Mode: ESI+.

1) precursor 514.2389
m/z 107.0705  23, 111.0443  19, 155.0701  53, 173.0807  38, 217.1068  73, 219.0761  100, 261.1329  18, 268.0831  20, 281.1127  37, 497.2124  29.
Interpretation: Ion formula probably C23H36N3O10+. Confidence 0.53. Retention 3.9 min.
Assigned peaks: 107.0705 = C4H11O3+ | 111.0443 = C6H7O2+ | 173.0807 = C8H13O4+ | 217.1068 = C10H17O5+ | 219.0761 = C11H11N2O3+ | 261.1329 = C12H21O6+ | 268.0831 = C12H14NO6+ | 281.1127 = C13H17N2O5+ | 497.2124 = C23H33N2O10+ (NH3 lost)

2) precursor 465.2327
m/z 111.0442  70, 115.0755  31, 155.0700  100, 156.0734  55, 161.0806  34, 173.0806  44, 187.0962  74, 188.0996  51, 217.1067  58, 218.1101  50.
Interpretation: C21H37O11+; most likely C21H36O11 as [M+H]+. No structure assigned. Confidence 0.90. Retention 3.9 min.
Assigned peaks: 111.0442 = C6H7O2+ | 115.0755 = C6H11O2+ | 161.0806 = C7H13O4+ | 173.0806 = C8H13O4+ | 187.0962 = C9H15O4+ | 217.1067 = C10H17O5+

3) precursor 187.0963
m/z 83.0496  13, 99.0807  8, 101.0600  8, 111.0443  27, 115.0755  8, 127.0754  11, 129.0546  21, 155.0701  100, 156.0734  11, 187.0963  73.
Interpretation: C9H15O4+; most likely C9H14O4 as [M+H]+. No structure assigned. Confidence 0.75. Retention 3.9 min.
Assigned peaks: 83.0496 = C5H7O+ | 99.0807 = C6H11O+ (C3H4O3 lost) | 101.0600 = C5H9O2+ (C4H6O2 lost) | 111.0443 = C6H7O2+ (C3H8O2 lost) | 115.0755 = C6H11O2+ (C3H4O2 lost) | 127.0754 = C7H11O2+ (C2H4O2 lost) | 129.0546 = C6H9O3+ (C3H6O lost) | 187.0963 = C9H15O4+ precursor

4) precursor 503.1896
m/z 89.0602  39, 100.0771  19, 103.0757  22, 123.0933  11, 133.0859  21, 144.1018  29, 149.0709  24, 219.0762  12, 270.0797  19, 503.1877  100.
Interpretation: Ion formula probably C21H36KO11+. This ion alone may not settle the call. Retention 4.0 min.

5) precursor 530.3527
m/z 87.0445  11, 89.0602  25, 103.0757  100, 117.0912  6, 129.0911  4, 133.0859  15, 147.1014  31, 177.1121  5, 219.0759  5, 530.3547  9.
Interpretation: Tentatively C=CCOCCOCCOCCOCCOCCOCCOCCOCCOCCOCCOC (C24H48O11, [M+NH4]+). Class: Organooxygen compounds. Confidence 0.54. Retention 4.0 min.
Assigned peaks: 87.0445 = C4H7O2+ | 89.0602 = C4H9O2+ | 103.0757 = C5H11O2+ | 117.0912 = C6H13O2+ | 129.0911 = C7H13O2+ | 133.0859 = C6H13O3+ | 147.1014 = C7H15O3+ | 177.1121 = C8H17O4+ | 530.3547 = C24H52NO11+ precursor
Structure candidates for C24H48O11 [M+NH4]+, most likely first: C=CCOCCOCCOCCOCCOCCOCCOCCOCCOCCOCCOC: 54% | C=COCCCOCCOCCOCCOCCOCCOCCOCCOCCOCCOC: 3% | none of these: 43%

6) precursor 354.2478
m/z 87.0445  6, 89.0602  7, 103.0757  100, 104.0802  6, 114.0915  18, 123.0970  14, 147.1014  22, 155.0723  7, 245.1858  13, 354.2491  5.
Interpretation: C16H36NO7+; most likely C16H32O7 as [M+NH4]+. No structure assigned. Class: Organooxygen compounds. A better scan would help confirm this. Confidence 0.80. Retention 4.0 min.
Assigned peaks: 87.0445 = C4H7O2+ | 89.0602 = C4H9O2+ | 103.0757 = C5H11O2+ | 147.1014 = C7H15O3+ | 354.2491 = C16H36NO7+ precursor

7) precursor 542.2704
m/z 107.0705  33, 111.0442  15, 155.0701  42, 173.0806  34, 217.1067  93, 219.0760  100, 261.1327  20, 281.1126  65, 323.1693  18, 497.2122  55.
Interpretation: Precursor loses C2H7N to 497.2122. Low-mass fragments fit 107.0705 C4H11O3+. No formula scored well. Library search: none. Retention 4.0 min.

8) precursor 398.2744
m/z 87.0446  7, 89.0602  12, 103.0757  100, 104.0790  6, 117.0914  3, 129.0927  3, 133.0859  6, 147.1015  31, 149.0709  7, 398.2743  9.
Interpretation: Tentatively C=CCOCCOCCOCCOCCOCCOCCOCCOC (C18H36O8, [M+NH4]+). Class: Organooxygen compounds. Confidence 0.66. Retention 4.0 min.
Assigned peaks: 87.0446 = C4H7O2+ | 89.0602 = C4H9O2+ | 103.0757 = C5H11O2+ | 133.0859 = C6H13O3+ | 147.1015 = C7H15O3+ | 398.2743 = C18H40NO8+ precursor
Structure candidates for C18H36O8 [M+NH4]+, most likely first: C=CCOCCOCCOCCOCCOCCOCCOCCOC: 66% | none of these: 34%

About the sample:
Sample origin: Homo sapiens
MS platform: Q Exactive
Preparation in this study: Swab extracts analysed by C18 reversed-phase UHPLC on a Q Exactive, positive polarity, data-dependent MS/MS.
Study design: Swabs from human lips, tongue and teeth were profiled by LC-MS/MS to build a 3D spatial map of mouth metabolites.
Material: mouth swab
Method: C18 RP-UHPLC, Q Exactive, positive mode
Data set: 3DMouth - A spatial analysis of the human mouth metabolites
Tags: Human, Swab, Mouth, Teeth
